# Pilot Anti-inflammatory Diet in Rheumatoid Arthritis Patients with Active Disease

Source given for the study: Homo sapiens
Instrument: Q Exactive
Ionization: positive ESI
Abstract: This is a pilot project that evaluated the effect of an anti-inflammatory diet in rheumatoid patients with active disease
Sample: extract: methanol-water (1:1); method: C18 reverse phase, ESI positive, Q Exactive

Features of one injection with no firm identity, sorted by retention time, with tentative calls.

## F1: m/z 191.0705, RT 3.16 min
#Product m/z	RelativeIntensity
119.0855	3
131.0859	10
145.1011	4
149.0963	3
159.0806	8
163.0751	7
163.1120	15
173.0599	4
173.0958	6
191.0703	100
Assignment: Tentative composition C11H11O3+. Possibly formed in the source.

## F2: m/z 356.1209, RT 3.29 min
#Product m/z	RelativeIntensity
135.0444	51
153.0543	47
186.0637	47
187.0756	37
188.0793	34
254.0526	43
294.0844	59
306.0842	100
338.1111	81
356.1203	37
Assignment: Losses from the precursor: H2O to 338.1111.

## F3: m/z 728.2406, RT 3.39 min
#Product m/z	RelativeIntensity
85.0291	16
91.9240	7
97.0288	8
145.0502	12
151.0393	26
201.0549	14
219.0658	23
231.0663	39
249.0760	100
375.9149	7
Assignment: Ion C32H42NO18+, likely [M+NH4]+ of C32H38O18; structure open. (p = 0.76).
Peaks: 249.0760 C13H13O5+ | 231.0663 C13H11O4+ | 219.0658 C12H11O4+ | 201.0549 C12H9O3+ | 151.0393 C8H7O3+ | 145.0502 C6H9O4+ | 97.0288 C5H5O2+ | 85.0291 C4H5O2+

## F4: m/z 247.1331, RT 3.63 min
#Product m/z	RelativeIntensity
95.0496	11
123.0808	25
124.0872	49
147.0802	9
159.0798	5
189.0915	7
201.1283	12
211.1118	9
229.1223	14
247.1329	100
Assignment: Ion formula C15H19O3+; adduct and structure open. (p = 0.96).
Peaks: 247.1329 C15H19O3+ precursor | 229.1223 C15H17O2+ (loss of H2O) | 211.1118 C15H15O+ (loss of 2 H2O) | 201.1283 C14H17O+ (loss of CH2O2) | 189.0915 C12H13O2+ (loss of C3H6O) | 147.0802 C10H11O+ (loss of C5H8O2) | 123.0808 C8H11O+ (loss of C7H8O2) | 95.0496 C6H7O+ (loss of C9H12O2)
Chance of each structure: Curcolonol, Cc1coc2c1C(=O)C1C(C)(O)CCC(O)C1(C)C2 as [M+H-H2O]+, p=0.10 | Arglabin, C=C1C(=O)OC2C1CCC1(C)OC13CC=C(C)C23 as [M+H]+, p=0.04 | other, p=0.86

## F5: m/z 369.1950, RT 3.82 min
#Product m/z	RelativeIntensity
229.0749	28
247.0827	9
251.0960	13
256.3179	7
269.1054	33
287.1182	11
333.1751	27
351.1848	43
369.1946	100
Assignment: Losses from the precursor: H2O to 351.1848, 2 H2O to 333.1751. Ranked ion formulas (unconfirmed): C16H33O7S+, score 0.58. If right, neutral C16H32O7S, [M+H]+. If C16H33O7S+: main product ions: 351.1848 C16H31O6S+, 333.1751 C16H29O5S+, 269.1054 C10H21O6S+, 251.0960 C10H19O5S+, 229.0749 C7H17O6S+.

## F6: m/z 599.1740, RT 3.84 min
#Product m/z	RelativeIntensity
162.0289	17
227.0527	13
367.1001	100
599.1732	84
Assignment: Ion C28H32NaO13+, likely [M+Na]+ of C28H32O13; structure open. (p = 0.83).
Peaks: 599.1732 C28H32NaO13+ precursor | 367.1001 C15H20NaO9+ | 227.0527 C8H12NaO6+ | 162.0289 C7H7NaO3+•

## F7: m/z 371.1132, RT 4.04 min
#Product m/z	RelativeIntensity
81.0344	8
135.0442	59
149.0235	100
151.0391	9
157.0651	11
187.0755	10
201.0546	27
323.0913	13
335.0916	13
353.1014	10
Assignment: [M+H]+ of C20H18O7; a weak lead is OC1OCC2C(c3ccc4c(c3)OCO4)OC(c3ccc4c(c3)OCO4)C12 or something close to it. Class: Furanoid lignans. (p = 0.51).
Peaks: 353.1014 C20H17O6+ (loss of H2O) | 335.0916 C20H15O5+ (loss of 2 H2O) | 323.0913 C19H15O5+ (loss of CH4O2) | 201.0546 C12H9O3+ (loss of C8H10O4) | 187.0755 C12H11O2+ (loss of C8H8O5) | 157.0651 C11H9O+ | 151.0391 C8H7O3+ | 149.0235 C8H5O3+ | 135.0442 C8H7O2+ | 81.0344 C5H5O+
Chance of each structure for C20H18O7 [M+H]+: Sesaminone, O=C(c1ccc2c(c1)OCO2)C1COC(c2ccc3c(c2)OCO3)C1CO, p=0.15 | 4-Hydroxysesamin, OC1OC(c2ccc3c(c2)OCO3)C2COC(c3ccc4c(c3)OCO4)C12, p=0.09 | paulownin, OC12COC(c3ccc4c(c3)OCO4)C1COC2c1ccc2c(c1)OCO2, p=0.07 | OC1OCC2C(c3ccc4c(c3)OCO4)OC(c3ccc4c(c3)OCO4)C12, p=0.03 | OC1(c2ccc3c(c2)OCO3)OCC2C(c3ccc4c(c3)OCO4)OCC21 (in silico), p=0.03 | other, p=0.63

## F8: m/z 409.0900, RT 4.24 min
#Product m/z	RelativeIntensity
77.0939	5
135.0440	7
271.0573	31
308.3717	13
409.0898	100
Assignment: Tentative composition C20H18NaO8+. (p = 0.90).
Peaks: 409.0898 C20H18NaO8+ precursor | 271.0573 C13H12NaO5+ (loss of C7H6O3) | 135.0440 C8H7O2+
Chance of each structure for C20H18O8 [M+Na]+: c1cc2c(cc1OC1OCC3C(Oc4ccc5c(c4)OCO5)OCC13)OCO2, p=0.22 | OC12COC(c3ccc4c(c3)OCO4)C1COC2Oc1ccc2c(c1)OCO2, p=0.04 | other, p=0.74

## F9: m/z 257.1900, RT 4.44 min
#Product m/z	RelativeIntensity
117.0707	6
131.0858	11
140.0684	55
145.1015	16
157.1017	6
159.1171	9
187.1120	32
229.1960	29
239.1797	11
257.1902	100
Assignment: Ion formula C18H25O+; adduct and structure open. (p = 1.00).
Peaks: 257.1902 C18H25O+ precursor | 239.1797 C18H23+ (loss of H2O) | 229.1960 C17H25+ (loss of CO) | 187.1120 C13H15O+ (loss of C5H10) | 159.1171 C12H15+ (loss of C6H10O) | 157.1017 C12H13+ (loss of C6H12O) | 145.1015 C11H13+ (loss of C7H12O) | 131.0858 C10H11+ (loss of C8H14O) | 117.0707 C9H9+ (loss of C9H16O)

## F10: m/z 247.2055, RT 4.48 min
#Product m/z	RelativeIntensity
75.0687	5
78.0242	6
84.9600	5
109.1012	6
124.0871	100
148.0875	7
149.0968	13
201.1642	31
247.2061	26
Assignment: Ion formula C17H27O+; adduct and structure open. A better scan would help confirm this.

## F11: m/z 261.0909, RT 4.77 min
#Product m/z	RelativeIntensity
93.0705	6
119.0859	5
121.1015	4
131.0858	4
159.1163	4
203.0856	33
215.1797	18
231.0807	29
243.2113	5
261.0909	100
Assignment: Tentative composition C18H13O2+. (p = 0.73).
Peaks: 261.0909 C18H13O2+ precursor | 231.0807 C17H11O+ (loss of CH2O) | 203.0856 C16H11+ (loss of C2H2O2)

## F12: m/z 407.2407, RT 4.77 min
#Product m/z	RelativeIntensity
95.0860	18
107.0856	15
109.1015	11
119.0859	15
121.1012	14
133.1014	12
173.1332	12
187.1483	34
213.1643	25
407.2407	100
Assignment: Tentative composition C21H36NaO6+. A better scan would help confirm this. (p = 0.65).
Peaks: 407.2407 C21H36NaO6+ precursor | 213.1643 C16H21+ (loss of C5H15NaO6) | 187.1483 C14H19+ | 173.1332 C13H17+ | 133.1014 C10H13+ | 121.1012 C9H13+ | 119.0859 C9H11+ | 109.1015 C8H13+ | 107.0856 C8H11+ | 95.0860 C7H11+

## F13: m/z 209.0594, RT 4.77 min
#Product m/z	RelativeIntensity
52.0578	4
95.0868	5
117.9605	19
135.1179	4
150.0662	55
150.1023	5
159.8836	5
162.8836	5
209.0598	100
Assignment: Tentative composition C14H9O2+. Possibly formed in the source.

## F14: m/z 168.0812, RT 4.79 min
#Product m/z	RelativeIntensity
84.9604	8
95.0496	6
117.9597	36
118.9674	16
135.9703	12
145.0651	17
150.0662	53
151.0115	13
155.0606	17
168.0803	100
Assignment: No annotation.

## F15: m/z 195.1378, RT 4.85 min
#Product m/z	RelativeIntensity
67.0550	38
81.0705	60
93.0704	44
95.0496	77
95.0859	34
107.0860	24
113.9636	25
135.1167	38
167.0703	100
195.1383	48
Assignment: Ion formula C12H19O2+; adduct and structure open. (p = 1.00).
Peaks: 195.1383 C12H19O2+ precursor | 135.1167 C10H15+ (loss of C2H4O2) | 107.0860 C8H11+ (loss of C4H8O2) | 95.0859 C7H11+ (loss of C5H8O2) | 95.0496 C6H7O+ (loss of C6H12O) | 93.0704 C7H9+ (loss of C5H10O2) | 81.0705 C6H9+ (loss of C6H10O2) | 67.0550 C5H7+ (loss of C7H12O2)

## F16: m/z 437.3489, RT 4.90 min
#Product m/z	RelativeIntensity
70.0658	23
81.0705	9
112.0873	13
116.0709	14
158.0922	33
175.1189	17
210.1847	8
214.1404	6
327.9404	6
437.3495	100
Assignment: Likely the lipid FA 18:2 amide of arginine (C24H44N4O3, [M+H]+). (p = 0.76).
Peaks: 437.3495 C24H45N4O3+ precursor | 175.1189 C6H15N4O2+ | 158.0922 C6H12N3O2+ | 116.0709 C5H10NO2+ | 112.0873 C5H10N3+ | 81.0705 C6H9+ | 70.0658 C4H8N+

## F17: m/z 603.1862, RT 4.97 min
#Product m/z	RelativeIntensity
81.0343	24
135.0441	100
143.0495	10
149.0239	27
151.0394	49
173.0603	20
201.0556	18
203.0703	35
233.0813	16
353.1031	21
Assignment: Ranked ion formulas (unconfirmed): C33H31O11+, score 0.75. If right, neutral C33H30O11, [M+H]+. If C33H31O11+: main product ions: 353.1031 C20H17O6+, 233.0813 C13H13O4+, 203.0703 C12H11O3+, 201.0556 C12H9O3+, 173.0603 C11H9O2+, 151.0394 C8H7O3+, 149.0239 C8H5O3+, 143.0495 C10H7O+, 135.0441 C8H7O2+, 81.0343 C5H5O+.

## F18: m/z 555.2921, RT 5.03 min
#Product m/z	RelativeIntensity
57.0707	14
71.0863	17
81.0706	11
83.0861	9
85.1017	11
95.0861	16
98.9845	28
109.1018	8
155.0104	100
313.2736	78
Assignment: Likely the lipid LPI 16:0 (C25H49O12P, [M+H-H2O]+). (p = 0.83).
Peaks: 313.2736 C19H37O3+ | 155.0104 C3H8O5P+ | 109.1018 C8H13+ | 98.9845 H4O4P+ | 95.0861 C7H11+ | 85.1017 C6H13+ | 83.0861 C6H11+ | 81.0706 C6H9+ | 71.0863 C5H11+ | 57.0707 C4H9+

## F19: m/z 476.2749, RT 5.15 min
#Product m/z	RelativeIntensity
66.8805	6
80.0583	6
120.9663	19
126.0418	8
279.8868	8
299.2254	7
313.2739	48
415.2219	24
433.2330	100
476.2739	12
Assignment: Tentatively the lipid LPE 16:0 (C21H44NO7P, [M+Na]+). (p = 0.58).
Peaks: 476.2739 C21H44NNaO7P+ precursor | 433.2330 C19H39NaO7P+ (loss of C2H5N) | 415.2219 C19H37NaO6P+ (loss of C2H7NO) | 313.2739 C19H37O3+ (loss of C2H7NNaO4P)

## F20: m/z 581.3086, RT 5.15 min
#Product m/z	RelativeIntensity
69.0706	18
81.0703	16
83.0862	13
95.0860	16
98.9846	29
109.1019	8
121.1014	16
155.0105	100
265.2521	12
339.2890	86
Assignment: Tentatively the lipid LPI 18:1 (C27H51O12P, [M+H-H2O]+). (p = 0.54).
Peaks: 339.2890 C21H39O3+ | 155.0105 C3H8O5P+ | 121.1014 C9H13+ | 109.1019 C8H13+ | 98.9846 H4O4P+ | 95.0860 C7H11+ | 83.0862 C6H11+ | 81.0703 C6H9+ | 69.0706 C5H9+

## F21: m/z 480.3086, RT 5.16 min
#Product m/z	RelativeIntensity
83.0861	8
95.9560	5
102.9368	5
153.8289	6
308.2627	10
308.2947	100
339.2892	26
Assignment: Likely the lipid LPE 18:1 (C23H46NO7P, [M+H]+). (p = 0.84).
Peaks: 339.2892 C21H39O3+ (loss of C2H8NO4P) | 308.2947 C20H38NO+ (loss of C3H9O6P) | 83.0861 C6H11+

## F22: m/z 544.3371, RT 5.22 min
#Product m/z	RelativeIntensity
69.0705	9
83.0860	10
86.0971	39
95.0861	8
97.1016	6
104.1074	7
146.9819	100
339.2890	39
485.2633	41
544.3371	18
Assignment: Likely the lipid LPC 18:1 (C26H52NO7P, [M+Na]+). (p = 0.88).
Peaks: 544.3371 C26H52NNaO7P+ precursor | 485.2633 C23H43NaO7P+ (loss of C3H9N) | 146.9819 C2H5NaO4P+ | 104.1074 C5H14NO+ | 97.1016 C7H13+ | 95.0861 C7H11+ | 86.0971 C5H12N+ | 83.0860 C6H11+ | 69.0705 C5H9+

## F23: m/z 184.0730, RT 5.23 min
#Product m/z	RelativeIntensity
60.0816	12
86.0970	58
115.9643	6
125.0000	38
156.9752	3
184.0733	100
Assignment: Likely Phosphocholine, C[N+](C)(C)CCOP(=O)([O-])O (C5H15NO4P, [M]+). (p = 0.74).
Peaks: 184.0733 C5H15NO4P+ precursor | 125.0000 C2H6O4P+ (loss of C3H9N) | 86.0970 C5H12N+ (loss of H3PO4) | 60.0816 C3H10N+ protonated trimethylamine
Chance of each structure for C5H14NO4P [M]+: Phosphocholine, C[N+](C)(C)CCOP(=O)([O-])O, p=0.74 | other, p=0.26

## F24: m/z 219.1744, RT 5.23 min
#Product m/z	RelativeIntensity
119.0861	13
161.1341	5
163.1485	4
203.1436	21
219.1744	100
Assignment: Ion C15H23O+, likely [M+H]+ of C15H22O; structure open. (p = 0.76).
Peaks: 219.1744 C15H23O+ precursor | 203.1436 C14H19O+ (loss of CH4) | 163.1485 C12H19+ (loss of C3H4O) | 119.0861 C9H11+ (loss of C6H12O)

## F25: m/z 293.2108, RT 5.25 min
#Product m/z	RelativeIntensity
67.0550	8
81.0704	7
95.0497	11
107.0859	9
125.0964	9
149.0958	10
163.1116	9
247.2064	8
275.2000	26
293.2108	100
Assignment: Ion formula C18H29O3+; adduct and structure open. (p = 1.00).
Peaks: 293.2108 C18H29O3+ precursor | 247.2064 C17H27O+ (loss of CH2O2) | 163.1116 C11H15O+ (loss of C7H14O2) | 149.0958 C10H13O+ (loss of C8H16O2) | 125.0964 C8H13O+ (loss of C10H16O2) | 107.0859 C8H11+ (loss of C10H18O3) | 95.0497 C6H7O+ (loss of C12H22O2) | 81.0704 C6H9+ | 67.0550 C5H7+

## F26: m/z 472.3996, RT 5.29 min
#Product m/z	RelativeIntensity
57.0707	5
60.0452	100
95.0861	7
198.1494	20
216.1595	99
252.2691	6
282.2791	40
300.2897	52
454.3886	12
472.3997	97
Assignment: Tentatively the lipid Cer 27:1;O4 (C27H53NO5, [M+H]+). (p = 0.68).
Peaks: 472.3997 C27H54NO5+ precursor | 454.3886 C27H52NO4+ (loss of H2O) | 300.2897 C18H38NO2+ (loss of C9H16O3) | 282.2791 C18H36NO+ (loss of C9H18O4) | 252.2691 C17H34N+ | 216.1595 C11H22NO3+ | 198.1494 C11H20NO2+ | 95.0861 C7H11+ | 60.0452 C2H6NO+ | 57.0707 C4H9+

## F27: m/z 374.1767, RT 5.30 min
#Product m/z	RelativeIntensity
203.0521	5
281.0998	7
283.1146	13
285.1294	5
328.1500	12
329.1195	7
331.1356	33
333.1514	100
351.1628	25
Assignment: Likely metal adduct ion. (p = 0.58)

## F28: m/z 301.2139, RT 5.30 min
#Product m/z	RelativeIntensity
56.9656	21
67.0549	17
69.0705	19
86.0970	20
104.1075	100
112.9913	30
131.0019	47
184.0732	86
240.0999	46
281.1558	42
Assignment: Fragments with one fitting formula: 104.1075 C5H14NO+, 86.0970 C5H12N+, 69.0705 C5H9+, 67.0549 C5H7+.

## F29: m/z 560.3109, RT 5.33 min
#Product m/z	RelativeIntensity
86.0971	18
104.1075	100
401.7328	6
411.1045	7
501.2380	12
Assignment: Likely the lipid LPC 18:1 (C26H52NO7P, [M+K]+). (p = 0.89).
Peaks: 501.2380 C23H43KO7P+ (loss of C3H9N) | 104.1075 C5H14NO+ | 86.0971 C5H12N+

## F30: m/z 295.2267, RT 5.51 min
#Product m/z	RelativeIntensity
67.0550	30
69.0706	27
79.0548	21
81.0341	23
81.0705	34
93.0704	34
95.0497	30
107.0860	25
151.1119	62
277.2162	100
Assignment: Tentatively the lipid FA 18:3;O (C18H30O3, [M+H]+). (p = 0.56).
Peaks: 277.2162 C18H29O2+ (loss of H2O) | 151.1119 C10H15O+ (loss of C8H16O2) | 107.0860 C8H11+ (loss of C10H20O3) | 95.0497 C6H7O+ | 93.0704 C7H9+ | 81.0705 C6H9+ | 81.0341 C5H5O+ | 79.0548 C6H7+ | 69.0706 C5H9+ | 67.0550 C5H7+

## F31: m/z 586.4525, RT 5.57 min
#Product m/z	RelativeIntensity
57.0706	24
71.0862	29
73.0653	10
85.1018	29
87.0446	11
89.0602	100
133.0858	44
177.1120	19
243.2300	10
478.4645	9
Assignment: [M+NH4]+ of C29H60O10; a weak lead is CCCCCCCCCCCOCCOCCOCCOCCOCCOCCOCCOCCOCCO or something close to it. Class: Organooxygen compounds. (p = 0.53).
Peaks: 177.1120 C8H17O4+ | 133.0858 C6H13O3+ | 89.0602 C4H9O2+ | 87.0446 C4H7O2+ | 85.1018 C6H13+ | 73.0653 C4H9O+ | 71.0862 C5H11+ | 57.0706 C4H9+
Chance of each structure for C29H60O10 [M+NH4]+: CCCCCCCCCCCOCCOCCOCCOCCOCCOCCOCCOCCOCCO, p=0.53 | other, p=0.47

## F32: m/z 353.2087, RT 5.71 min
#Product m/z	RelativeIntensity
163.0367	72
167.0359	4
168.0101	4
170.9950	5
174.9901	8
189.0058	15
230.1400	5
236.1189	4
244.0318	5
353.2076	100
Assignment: Tentative composition C21H30NaO3+. This ion alone may not settle the call. (p = 0.68).
Peaks: 353.2076 C21H30NaO3+ precursor | 163.0367 C7H8NaO3+ (loss of C14H22)

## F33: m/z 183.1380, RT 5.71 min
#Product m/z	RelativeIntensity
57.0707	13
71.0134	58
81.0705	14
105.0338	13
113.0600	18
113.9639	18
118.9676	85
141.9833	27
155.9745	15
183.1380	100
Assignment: Tentative composition C11H19O2+.

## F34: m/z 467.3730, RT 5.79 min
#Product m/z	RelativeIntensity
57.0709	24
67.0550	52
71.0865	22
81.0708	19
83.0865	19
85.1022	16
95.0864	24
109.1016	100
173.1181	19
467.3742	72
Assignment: Tentative composition C28H51O5+. (p = 0.81).
Peaks: 467.3742 C28H51O5+ precursor | 173.1181 C9H17O3+ | 109.1016 C8H13+ | 95.0864 C7H11+ | 85.1022 C6H13+ | 83.0865 C6H11+ | 81.0708 C6H9+ | 71.0865 C5H11+ | 67.0550 C5H7+ | 57.0709 C4H9+
